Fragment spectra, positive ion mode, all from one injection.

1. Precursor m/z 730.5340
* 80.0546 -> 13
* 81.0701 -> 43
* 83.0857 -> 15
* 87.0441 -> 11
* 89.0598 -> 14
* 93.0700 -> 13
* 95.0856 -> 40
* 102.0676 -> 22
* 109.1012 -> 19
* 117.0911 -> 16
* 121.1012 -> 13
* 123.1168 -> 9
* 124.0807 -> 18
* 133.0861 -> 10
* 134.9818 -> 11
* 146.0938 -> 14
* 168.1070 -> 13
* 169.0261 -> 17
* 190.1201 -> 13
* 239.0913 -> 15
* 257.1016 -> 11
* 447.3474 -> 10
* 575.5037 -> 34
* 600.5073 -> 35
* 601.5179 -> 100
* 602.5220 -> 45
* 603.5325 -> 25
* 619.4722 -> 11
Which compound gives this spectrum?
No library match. No formula scored well. By mass alone: 133.0861 C6H13O3+, 123.1168 C9H15+, 121.1012 C9H13+, 117.0911 C6H13O2+, 109.1012 C8H13+, 95.0856 C7H11+, 93.0700 C7H9+, 89.0598 C4H9O2+, 87.0441 C4H7O2+, 83.0857 C6H11+, 81.0701 C6H9+. RT 6.6 min.

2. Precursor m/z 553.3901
* 263.1979 -> 4 C15H28NaO2+
* 313.1802 -> 100 C15H30NaO3S+
* 314.1834 -> 18
* 315.1778 -> 4
* 553.3895 -> 42 C30H58NaO5S+ (precursor)
What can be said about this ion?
Ion C30H58NaO5S+, likely [M+Na]+ of C30H58O5S; structure open. RT 6.6 min.
Ranked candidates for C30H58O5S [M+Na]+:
  Didodecyl 3,3'-sulphinylbispropionate, CCCCCCCCCCCCOC(=O)CC[S+]([O-])CCC(=O)OCCCCCCCCCCCC: 0.37
  none of these: 0.63

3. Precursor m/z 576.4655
* 83.0857 -> 6 C6H11+
* 85.1012 -> 14 C6H13+
* 95.0855 -> 4 C7H11+
* 97.1012 -> 13 C7H13+
* 105.0005 -> 100 C3H5O2S+
* 111.1168 -> 11 C8H15+
* 123.0110 -> 9 C3H7O3S+
* 273.1882 -> 8 C15H29O2S+
* 291.1984 -> 7
* 345.2095 -> 16
* 447.3467 -> 5
* 531.4069 -> 11 C30H59O5S+ (loss of C2H7N)
* 532.4113 -> 5
What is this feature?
Ion C32H66NO5S+, likely [M+NH4]+ of C32H62O5S; structure open. Likely class: Carboxylic acids and derivatives. RT 6.6 min.
Ranked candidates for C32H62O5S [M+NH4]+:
  CCCCCCCCCCCCCCOC(=O)CCS(=O)CCC(=O)OCCCCCCCCCCCC (in silico): 0.19
  none of these: 0.81

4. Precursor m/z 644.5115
* 139.0755 -> 8 C8H11O2+
* 149.0598 -> 6 C9H9O2+
* 167.0704 -> 11 C9H11O3+
* 177.0548 -> 5 C10H9O3+
* 185.0810 -> 8 C9H13O4+
* 195.0653 -> 11 C10H11O4+
* 213.0759 -> 100 C10H13O5+
* 214.0793 -> 11
* 231.0864 -> 8 C10H15O6+
What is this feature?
Ion C36H70NO8+, likely [M+NH4]+ of C36H66O8; structure open. RT 6.6 min.

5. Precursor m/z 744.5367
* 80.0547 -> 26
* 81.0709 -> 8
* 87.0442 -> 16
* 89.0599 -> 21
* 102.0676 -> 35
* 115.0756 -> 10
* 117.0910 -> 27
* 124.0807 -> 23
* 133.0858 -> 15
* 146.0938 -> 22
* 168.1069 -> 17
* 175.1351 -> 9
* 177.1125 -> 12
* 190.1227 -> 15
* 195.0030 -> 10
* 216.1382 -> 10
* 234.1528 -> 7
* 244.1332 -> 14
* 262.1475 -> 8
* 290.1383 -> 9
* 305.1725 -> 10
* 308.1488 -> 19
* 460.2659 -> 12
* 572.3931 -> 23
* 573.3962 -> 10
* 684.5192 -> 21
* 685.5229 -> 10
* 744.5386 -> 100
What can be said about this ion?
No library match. No formula scored well. By mass alone: 133.0858 C6H13O3+, 117.0910 C6H13O2+, 115.0756 C6H11O2+, 89.0599 C4H9O2+, 87.0442 C4H7O2+. Often a marker: 133.0858 (polyethylene glycol unit), 89.0599 (polyethylene glycol unit); isomers are possible. RT 6.6 min.

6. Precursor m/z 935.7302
* 79.0551 -> 5 C6H7+
* 80.0552 -> 7
* 81.0707 -> 18 C6H9+
* 83.0862 -> 12 C6H11+
* 89.0604 -> 6
* 93.0710 -> 12
* 95.0864 -> 14 C7H11+
* 102.0681 -> 8
* 109.1021 -> 6 C8H13+
* 117.0922 -> 13
* 123.1177 -> 6 C9H15+
* 133.0873 -> 6
* 163.1495 -> 4
* 175.1344 -> 4
* 277.2201 -> 13
* 283.2658 -> 10
* 311.2997 -> 13
* 335.2183 -> 37 C18H32NaO4+
* 336.2260 -> 4
* 599.5148 -> 7 C41H68NaO+
* 613.4941 -> 14 C41H66NaO2+
* 653.4883 -> 15
* 654.4813 -> 6 C39H67NaO6+•
* 655.5024 -> 17
* 656.5035 -> 6
* 732.4661 -> 5
* 847.6520 -> 5
* 935.7350 -> 100 C57H100NaO8+ (precursor)
Which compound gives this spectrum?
Ion formula probably C57H100NaO8+. RT 6.7 min.

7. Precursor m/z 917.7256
* 79.0551 -> 5 C6H7+
* 81.0701 -> 22 C6H9+
* 83.0866 -> 5
* 87.0452 -> 5
* 89.0599 -> 10
* 93.0701 -> 10 C7H9+
* 95.0856 -> 21 C7H11+
* 102.0676 -> 8
* 107.0865 -> 7 C8H11+
* 109.1016 -> 8 C8H13+
* 117.0913 -> 9 C6H13O2+
* 121.1027 -> 6
* 123.1182 -> 5
* 133.0874 -> 5
* 133.1020 -> 3 C10H13+
* 135.1184 -> 5
* 146.0956 -> 6
* 301.2180 -> 4
* 317.2086 -> 14 C18H30NaO3+
* 318.2128 -> 8
* 319.2286 -> 11
* 447.3541 -> 6
* 621.4969 -> 5
* 635.4803 -> 5
* 636.4675 -> 14
* 637.4787 -> 24 C39H66NaO5+
* 638.4823 -> 11
* 917.7211 -> 100 C57H98NaO7+ (precursor)
Annotation?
Ion formula probably C57H98NaO7+. RT 6.7 min.

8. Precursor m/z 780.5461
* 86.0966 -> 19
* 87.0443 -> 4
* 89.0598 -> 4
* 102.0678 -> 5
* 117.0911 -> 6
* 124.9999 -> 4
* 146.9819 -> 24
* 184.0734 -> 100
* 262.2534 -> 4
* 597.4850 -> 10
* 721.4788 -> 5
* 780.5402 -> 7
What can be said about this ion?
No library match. No formula scored well. By mass alone: 117.0911 C6H13O2+, 86.0966 C5H12N+. RT 6.7 min.

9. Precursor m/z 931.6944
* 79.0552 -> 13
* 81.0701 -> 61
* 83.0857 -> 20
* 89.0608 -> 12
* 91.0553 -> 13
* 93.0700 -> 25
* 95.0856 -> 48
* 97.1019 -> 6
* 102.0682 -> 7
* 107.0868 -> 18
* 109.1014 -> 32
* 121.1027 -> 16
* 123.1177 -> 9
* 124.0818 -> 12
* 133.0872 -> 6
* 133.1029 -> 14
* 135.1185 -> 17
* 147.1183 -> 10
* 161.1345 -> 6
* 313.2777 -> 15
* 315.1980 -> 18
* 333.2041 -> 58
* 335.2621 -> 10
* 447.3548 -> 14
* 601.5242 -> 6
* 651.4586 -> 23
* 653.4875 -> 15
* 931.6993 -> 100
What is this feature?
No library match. No formula scored well. By mass alone: 109.1014 C8H13+, 95.0856 C7H11+, 93.0700 C7H9+, 83.0857 C6H11+, 81.0701 C6H9+. RT 6.7 min.

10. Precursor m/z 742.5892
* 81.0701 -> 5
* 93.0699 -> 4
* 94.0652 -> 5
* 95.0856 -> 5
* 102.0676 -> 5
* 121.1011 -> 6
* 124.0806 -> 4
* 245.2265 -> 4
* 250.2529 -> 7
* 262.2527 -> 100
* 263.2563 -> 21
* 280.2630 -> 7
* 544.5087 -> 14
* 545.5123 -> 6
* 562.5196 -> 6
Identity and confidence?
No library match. No formula scored well. By mass alone: 121.1011 C9H13+, 94.0652 C6H8N+. RT 6.8 min.

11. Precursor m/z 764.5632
* 80.0546 -> 8
* 81.0319 -> 3 C3H6NaO+
* 81.0708 -> 3 C6H9+
* 87.0441 -> 9 C4H7O2+
* 89.0597 -> 9
* 95.0865 -> 4 C7H11+
* 101.0719 -> 3
* 101.0966 -> 2 C6H13O+
* 102.0676 -> 11
* 109.0766 -> 3
* 115.0755 -> 6 C6H11O2+
* 117.0911 -> 14 C6H13O2+
* 124.0822 -> 5
* 133.0860 -> 8
* 134.9835 -> 3
* 146.0940 -> 10 C8H13NNa+
* 168.1070 -> 6
* 175.1351 -> 6 C12H17N+•
* 177.1146 -> 4
* 190.1198 -> 5 C10H17NNaO+
* 233.1782 -> 3 C15H23NO+•
* 409.2687 -> 2
* 447.3544 -> 4
* 525.3600 -> 3
* 575.5043 -> 6 C37H67O4+ (loss of C5H12NNaO5)
* 621.4289 -> 3
* 652.5458 -> 2
* 764.5651 -> 100 C42H79NNaO9+ (precursor)
Which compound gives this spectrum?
Tentatively the lipid HexCer 36:2;O3 (C42H79NO9, [M+Na]+). This scan alone may not settle the call. RT 6.8 min.

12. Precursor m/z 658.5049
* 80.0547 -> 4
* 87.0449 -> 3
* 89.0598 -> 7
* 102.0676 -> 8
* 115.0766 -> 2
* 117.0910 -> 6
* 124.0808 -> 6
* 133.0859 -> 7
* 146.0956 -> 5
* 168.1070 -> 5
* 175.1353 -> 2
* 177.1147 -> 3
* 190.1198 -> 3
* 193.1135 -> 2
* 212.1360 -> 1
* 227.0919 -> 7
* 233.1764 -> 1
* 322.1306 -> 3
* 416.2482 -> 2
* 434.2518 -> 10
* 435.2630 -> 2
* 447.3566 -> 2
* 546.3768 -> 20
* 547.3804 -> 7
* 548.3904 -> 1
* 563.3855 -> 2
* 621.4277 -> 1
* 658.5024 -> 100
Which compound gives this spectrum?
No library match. No formula scored well. By mass alone: 133.0859 C6H13O3+, 117.0910 C6H13O2+, 89.0598 C4H9O2+. Often a marker: 133.0859 (polyethylene glycol unit), 89.0598 (polyethylene glycol unit); isomers are possible. RT 6.8 min.

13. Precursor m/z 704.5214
* 79.0545 -> 6 C6H7+
* 80.0554 -> 4
* 81.0701 -> 38 C6H9+
* 83.0857 -> 15 C6H11+
* 85.1013 -> 12 C6H13+
* 87.0450 -> 4 C4H7O2+
* 89.0598 -> 7
* 93.0699 -> 8 C7H9+
* 95.0856 -> 34 C7H11+
* 97.1012 -> 10 C7H13+
* 102.0676 -> 8
* 107.0855 -> 5 C8H11+
* 109.1013 -> 19 C8H13+
* 117.0912 -> 7 C6H13O2+
* 121.1012 -> 6 C9H13+
* 123.1169 -> 11 C9H15+
* 124.0808 -> 6
* 133.0862 -> 5
* 135.1171 -> 5 C10H15+
* 146.0938 -> 7
* 168.1065 -> 4
* 169.0263 -> 12 C4H10O5P+
* 190.1200 -> 5
* 239.2367 -> 5 C16H31O+
* 447.3485 -> 5
* 575.5038 -> 100 C37H67O4+ (loss of CH8NO4P)
* 576.5069 -> 48
* 577.5170 -> 23
What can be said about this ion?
Ion C38H75NO8P+, likely [M+NH4]+ of C38H71O8P; structure open. Likely class: Glycerophospholipids. RT 6.8 min.
Ranked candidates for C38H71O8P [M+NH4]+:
  CCCCCC=CCC=CCCCCCCCC(=O)OC(COC(=O)CCCCCCCCCCCCCCC)COP(=O)(O)OC: 0.30
  CCCCCC=CCC=CCCCCCCCC(=O)OCC(COP(=O)(O)OC)OC(=O)CCCCCCCCCCCCCCC (in silico): 0.04
  none of these: 0.66

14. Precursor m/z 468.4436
* 81.0706 -> 4 C6H9+
* 85.0656 -> 4 C5H9O+
* 102.0914 -> 16 C5H12NO+
* 311.2939 -> 46 C20H39O2+ (loss of C9H19NO)
* 312.2974 -> 10
* 328.3203 -> 10 C20H42NO2+ (loss of C9H16O)
* 368.3524 -> 64 C23H46NO2+ (loss of C6H12O)
* 369.3555 -> 18
* 468.4413 -> 100 C29H58NO3+ (precursor)
What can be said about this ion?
[M+H]+ of C29H57NO3; a weak lead is CCCCCCCCCCCCCCCCCC(=O)OCCN1C(C)(C)CC(O)CC1(C)C or something close to it. Likely class: Fatty Acyls. RT 6.8 min.
Ranked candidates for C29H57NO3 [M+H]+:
  CCCCCCCCCCCCCCCCCC(=O)OCCN1C(C)(C)CC(O)CC1(C)C: 0.62
  none of these: 0.38

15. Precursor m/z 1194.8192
* 83.0493 -> 10 C5H7O+
* 107.0491 -> 24 C7H7O+ hydroxybenzyl
* 149.0597 -> 12 C9H9O2+
* 163.1118 -> 44 C11H15O+
* 164.1151 -> 4
* 203.1431 -> 5 C14H19O+
* 205.1223 -> 12 C13H17O2+
* 219.1744 -> 100 C15H23O+ (piece *Cc1cc(C(C)(C)C)c(O)c(C(C)(C)C)c1)
* 220.1778 -> 14
* 415.1750 -> 9 C23H27O7+
* 563.2277 -> 45
* 564.2310 -> 15
* 619.2900 -> 21
* 620.2933 -> 8
* 675.3527 -> 19 C40H51O9+
* 676.3564 -> 8
* 729.2903 -> 16 C41H45O12+
* 730.2939 -> 7
* 731.4149 -> 16 C44H59O9+
* 732.4185 -> 8
* 785.3534 -> 5 C45H53O12+
Which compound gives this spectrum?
[M+NH4]+ of C73H108O12, probably Antioxidant 1010, CC(C)(C)c1cc(CCC(=O)OCC(COC(=O)CCc2cc(C(C)(C)C)c(O)c(C(C)(C)C)c2)(COC(=O)CCc2cc(C(C)(C)C)c(O)c(C(C)(C)C)c2)COC(=O)CCc2cc(C(C)(C)C)c(O)c(C(C)(C)C)c2)cc(C(C)(C)C)c1O. RT 6.8 min.
Ranked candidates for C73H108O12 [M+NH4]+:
  Antioxidant 1010, CC(C)(C)c1cc(CCC(=O)OCC(COC(=O)CCc2cc(C(C)(C)C)c(O)c(C(C)(C)C)c2)(COC(=O)CCc2cc(C(C)(C)C)c(O)c(C(C)(C)C)c2)COC(=O)CCc2cc(C(C)(C)C)c(O)c(C(C)(C)C)c2)cc(C(C)(C)C)c1O: 0.84
  none of these: 0.16

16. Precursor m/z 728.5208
* 79.0544 -> 11 C6H7+
* 81.0701 -> 54 C6H9+
* 83.0857 -> 10 C6H11+
* 87.0442 -> 7 C4H7O2+
* 89.0598 -> 9
* 91.0543 -> 8 C7H7+
* 93.0699 -> 17 C7H9+
* 95.0856 -> 48 C7H11+
* 97.1012 -> 9 C7H13+
* 102.0676 -> 15
* 107.0856 -> 13 C8H11+
* 109.1012 -> 25 C8H13+
* 117.0911 -> 10 C6H13O2+
* 121.1012 -> 15 C9H13+
* 123.1168 -> 14 C9H15+
* 124.0821 -> 10
* 133.0860 -> 9
* 133.1028 -> 8
* 135.1167 -> 11 C10H15+
* 146.0938 -> 10
* 168.1070 -> 8
* 169.0260 -> 16 C4H10O5P+
* 263.2363 -> 10 C18H31O+
* 447.3457 -> 8 C28H47O4+
* 575.5045 -> 15 C37H67O4+ (loss of C3H8NO4P)
* 599.5037 -> 100 C39H67O4+ (loss of CH8NO4P)
* 600.5071 -> 53
* 601.5181 -> 42 C39H69O4+ (loss of CH6NO4P)
What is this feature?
Likely CCCCCC=CCC=CCCCCCCCC(=O)OCC(COP(=O)(O)OC)OC(=O)CCCCCCCC=CCC=CCCCCC or a close isomer (C40H71O8P, [M+NH4]+). RT 6.9 min.
Ranked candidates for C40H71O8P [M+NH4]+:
  CCCCCC=CCC=CCCCCCCCC(=O)OCC(COP(=O)(O)OC)OC(=O)CCCCCCCC=CCC=CCCCCC: 0.70
  CCC=CCC=CCC=CCCCCCCCCCC(=O)OC(COC(=O)CCCCCCCC=CCCCCCC)COP(=O)(O)OC: 0.03
  none of these: 0.27

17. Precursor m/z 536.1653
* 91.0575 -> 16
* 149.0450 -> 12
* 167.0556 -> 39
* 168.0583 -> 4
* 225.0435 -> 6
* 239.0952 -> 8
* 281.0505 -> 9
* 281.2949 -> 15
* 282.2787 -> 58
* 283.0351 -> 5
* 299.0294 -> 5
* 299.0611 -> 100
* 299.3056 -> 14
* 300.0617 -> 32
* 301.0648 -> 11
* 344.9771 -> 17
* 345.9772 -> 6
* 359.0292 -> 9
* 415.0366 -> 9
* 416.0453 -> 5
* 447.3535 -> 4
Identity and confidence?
Likely siloxane background ion. RT 6.9 min.

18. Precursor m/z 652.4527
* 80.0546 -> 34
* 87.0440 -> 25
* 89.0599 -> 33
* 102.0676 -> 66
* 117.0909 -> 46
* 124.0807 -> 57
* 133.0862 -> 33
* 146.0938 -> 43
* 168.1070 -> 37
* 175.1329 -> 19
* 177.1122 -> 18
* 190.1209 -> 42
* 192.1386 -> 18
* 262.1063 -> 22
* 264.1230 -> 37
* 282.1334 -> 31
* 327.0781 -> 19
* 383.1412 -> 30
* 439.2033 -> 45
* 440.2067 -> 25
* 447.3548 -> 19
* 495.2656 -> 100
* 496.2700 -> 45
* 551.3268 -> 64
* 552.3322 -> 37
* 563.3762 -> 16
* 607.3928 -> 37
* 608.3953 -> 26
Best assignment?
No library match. No formula scored well. By mass alone: 133.0862 C6H13O3+, 117.0909 C6H13O2+, 89.0599 C4H9O2+, 87.0440 C4H7O2+. Often a marker: 133.0862 (polyethylene glycol unit), 89.0599 (polyethylene glycol unit); isomers are possible. RT 6.9 min.

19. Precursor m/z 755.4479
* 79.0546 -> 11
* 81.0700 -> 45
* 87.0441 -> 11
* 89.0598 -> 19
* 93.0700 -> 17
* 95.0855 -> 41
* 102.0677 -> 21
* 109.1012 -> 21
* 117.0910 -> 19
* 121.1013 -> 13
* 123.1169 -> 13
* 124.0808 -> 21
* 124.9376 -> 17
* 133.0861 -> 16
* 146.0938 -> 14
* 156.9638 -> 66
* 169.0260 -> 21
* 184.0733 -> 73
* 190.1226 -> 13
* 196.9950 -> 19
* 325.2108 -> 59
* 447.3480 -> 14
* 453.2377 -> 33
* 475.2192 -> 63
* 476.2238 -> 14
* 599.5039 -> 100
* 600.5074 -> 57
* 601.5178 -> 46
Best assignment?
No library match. No formula scored well. By mass alone: 133.0861 C6H13O3+, 123.1169 C9H15+, 121.1013 C9H13+, 117.0910 C6H13O2+, 109.1012 C8H13+, 95.0855 C7H11+, 93.0700 C7H9+, 89.0598 C4H9O2+, 87.0441 C4H7O2+, 81.0700 C6H9+, 79.0546 C6H7+. Often a marker: 133.0861 (polyethylene glycol unit), 89.0598 (polyethylene glycol unit); isomers are possible. RT 7.0 min.

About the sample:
Organism: Zea mays
Mass spectrometer: Q-Exactive
Preparation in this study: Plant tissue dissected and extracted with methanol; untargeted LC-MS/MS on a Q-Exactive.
Sample: material: corn plant tissue; treatment: untreated control; extract: methanol
Data set: Corn-Bacillus Interaction V
MassIVE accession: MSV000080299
